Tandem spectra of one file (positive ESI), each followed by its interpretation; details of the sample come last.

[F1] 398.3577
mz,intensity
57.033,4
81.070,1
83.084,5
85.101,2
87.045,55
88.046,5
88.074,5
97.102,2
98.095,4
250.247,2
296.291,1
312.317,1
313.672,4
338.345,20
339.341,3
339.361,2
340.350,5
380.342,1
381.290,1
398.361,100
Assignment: Tentative composition C24H48NO3+. This scan alone may not settle the call. RT = 170 s.
Structure candidates for C24H48NO3 [M]+, most likely first: CCCCCCCCC=CCCCCCCCC(=O)OCC[N+](C)(C)CCO (0.25) | none of these (0.75)

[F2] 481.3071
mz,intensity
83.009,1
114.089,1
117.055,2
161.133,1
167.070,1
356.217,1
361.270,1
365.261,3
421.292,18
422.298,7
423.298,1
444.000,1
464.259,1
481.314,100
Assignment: [M+Na]+ of C25H46O7; a weak lead is CCCCCCCCCCCCCCCC(CC(=O)OC(CO)COC(C)=O)OC(C)=O or something close to it. RT = 171 s.
Structure candidates for C25H46O7 [M+Na]+, most likely first: CCCCCCCCCCCCCCCC(CC(=O)OC(CO)COC(C)=O)OC(C)=O (0.16) | none of these (0.84)

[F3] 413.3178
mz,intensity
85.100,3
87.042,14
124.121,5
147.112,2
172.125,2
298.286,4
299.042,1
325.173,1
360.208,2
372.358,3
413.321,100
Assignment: Fragments with one fitting formula: 87.042 C4H7O2+, 85.100 C6H13+. No confident formula. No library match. RT = 172 s

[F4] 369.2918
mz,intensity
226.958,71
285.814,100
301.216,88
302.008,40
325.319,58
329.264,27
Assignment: Likely siloxane background ion. This scan alone may not settle the call. RT = 174 s

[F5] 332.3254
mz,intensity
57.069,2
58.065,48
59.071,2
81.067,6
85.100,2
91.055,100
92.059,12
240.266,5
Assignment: Fragments with one fitting formula: 91.055 C7H7+, 58.065 C3H8N+. Often a marker: 91.055 (benzyl or tropylium); isomers are possible. No confident formula. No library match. RT = 176 s

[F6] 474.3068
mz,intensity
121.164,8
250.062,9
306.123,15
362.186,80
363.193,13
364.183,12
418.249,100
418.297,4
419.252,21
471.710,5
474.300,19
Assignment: Tentative composition C28H45NO3P+. RT = 178 s.
Structure candidates for C28H44NO3P [M+H]+, most likely first: CC(C)(C)c1ccc(OP(N)(=O)Oc2ccc(C(C)(C)C)cc2C(C)(C)C)c(C(C)(C)C)c1 (in silico) (0.13) | none of these (0.87)

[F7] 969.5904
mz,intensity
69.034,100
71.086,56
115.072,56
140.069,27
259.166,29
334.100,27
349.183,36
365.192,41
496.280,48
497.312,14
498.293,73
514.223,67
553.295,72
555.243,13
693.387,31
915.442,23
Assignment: Tentative composition C56H88N2NaO6P2+. Another ion of the same compound would help confirm this. RT = 179 s

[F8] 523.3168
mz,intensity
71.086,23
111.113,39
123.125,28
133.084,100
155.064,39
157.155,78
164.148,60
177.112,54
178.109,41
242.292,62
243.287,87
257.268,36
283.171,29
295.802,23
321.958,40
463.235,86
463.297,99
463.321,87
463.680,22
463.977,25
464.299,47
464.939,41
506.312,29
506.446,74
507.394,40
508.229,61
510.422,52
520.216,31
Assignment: Mass differences fit C2H4O2 to 463.297. Fragments with one fitting formula: 71.086 C5H11+. No confident formula. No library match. RT = 180 s

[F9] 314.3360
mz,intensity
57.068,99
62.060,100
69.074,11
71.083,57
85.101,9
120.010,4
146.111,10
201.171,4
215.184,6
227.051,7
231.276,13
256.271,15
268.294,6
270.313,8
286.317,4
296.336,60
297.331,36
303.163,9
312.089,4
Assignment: Fragments with one fitting formula: 85.101 C6H13+, 62.060 C2H8NO+, 57.068 C4H9+. No confident formula. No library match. RT = 181 s

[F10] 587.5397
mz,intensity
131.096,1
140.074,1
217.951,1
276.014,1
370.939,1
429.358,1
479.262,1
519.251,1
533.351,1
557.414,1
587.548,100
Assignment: Composition C36H72N2NaO2+; not identified further. Another ion of the same compound would help confirm this. RT = 182 s

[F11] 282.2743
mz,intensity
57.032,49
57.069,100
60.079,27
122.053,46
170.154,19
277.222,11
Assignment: Fragments with one fitting formula: 60.079 C3H10N+, 57.069 C4H9+, 57.032 C3H5O+. No confident formula. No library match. RT = 183 s

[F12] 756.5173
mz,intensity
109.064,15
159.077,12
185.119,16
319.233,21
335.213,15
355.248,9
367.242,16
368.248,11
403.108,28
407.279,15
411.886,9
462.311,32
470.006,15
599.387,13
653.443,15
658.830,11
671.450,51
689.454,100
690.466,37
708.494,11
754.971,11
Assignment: Tentative composition C41H75NO9P+. This scan alone may not settle the call. RT = 186 s

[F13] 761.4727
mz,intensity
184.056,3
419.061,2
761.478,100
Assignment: Tentative composition C41H70NaO11+. Another ion of the same compound would help confirm this. RT = 188 s

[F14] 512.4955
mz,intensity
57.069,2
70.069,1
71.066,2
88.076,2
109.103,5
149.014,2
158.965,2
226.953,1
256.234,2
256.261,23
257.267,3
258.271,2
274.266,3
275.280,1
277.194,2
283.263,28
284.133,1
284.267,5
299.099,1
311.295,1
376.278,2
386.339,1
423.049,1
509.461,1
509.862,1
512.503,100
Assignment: Fragments with one fitting formula: 88.076 C4H10NO+, 57.069 C4H9+. No confident formula. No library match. RT = 190 s

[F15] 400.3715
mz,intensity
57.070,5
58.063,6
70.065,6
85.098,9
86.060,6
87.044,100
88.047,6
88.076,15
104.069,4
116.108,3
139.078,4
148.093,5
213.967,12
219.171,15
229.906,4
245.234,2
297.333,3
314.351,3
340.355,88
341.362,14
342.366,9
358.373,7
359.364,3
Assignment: Fragments with one fitting formula: 88.076 C4H10NO+, 87.044 C4H7O2+, 86.060 C4H8NO+. No confident formula. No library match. RT = 192 s

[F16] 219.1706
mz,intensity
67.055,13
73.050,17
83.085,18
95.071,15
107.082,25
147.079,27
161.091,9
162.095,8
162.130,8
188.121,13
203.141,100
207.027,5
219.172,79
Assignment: Fragments with one fitting formula: 161.091 C6H13N2O3+, 83.085 C6H11+, 67.055 C5H7+. No confident formula. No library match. RT = 192 s

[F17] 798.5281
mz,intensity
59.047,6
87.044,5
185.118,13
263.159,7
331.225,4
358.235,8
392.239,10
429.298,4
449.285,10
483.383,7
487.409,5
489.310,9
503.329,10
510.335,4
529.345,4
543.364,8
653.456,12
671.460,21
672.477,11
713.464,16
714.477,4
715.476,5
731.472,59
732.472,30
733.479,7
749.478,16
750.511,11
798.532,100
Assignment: Tentative composition C43H76NO12+. This scan alone may not settle the call. RT = 195 s

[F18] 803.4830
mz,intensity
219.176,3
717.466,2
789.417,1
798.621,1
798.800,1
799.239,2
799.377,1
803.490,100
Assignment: Tentative composition C43H70NaO12+. What was isolated is the M+2 isotope of that ion. RT = 195 s

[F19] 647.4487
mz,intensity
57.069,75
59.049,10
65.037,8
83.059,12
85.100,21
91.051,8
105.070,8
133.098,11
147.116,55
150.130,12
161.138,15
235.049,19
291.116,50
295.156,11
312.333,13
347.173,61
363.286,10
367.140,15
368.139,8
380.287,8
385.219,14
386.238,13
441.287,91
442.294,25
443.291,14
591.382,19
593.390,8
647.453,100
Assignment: Mass differences fit C4H8 to 591.382. Fragments with one fitting formula: 85.100 C6H13+, 59.049 C3H7O+, 57.069 C4H9+. No confident formula. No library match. RT = 198 s

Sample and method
Organism: Antarctic bacteria
Acquired on: Agilent QTOF
Preparation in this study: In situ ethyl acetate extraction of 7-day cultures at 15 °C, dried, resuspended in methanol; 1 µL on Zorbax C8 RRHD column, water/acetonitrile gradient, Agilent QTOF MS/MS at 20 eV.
Treatment: sodium nitroprusside (SNP)
Project: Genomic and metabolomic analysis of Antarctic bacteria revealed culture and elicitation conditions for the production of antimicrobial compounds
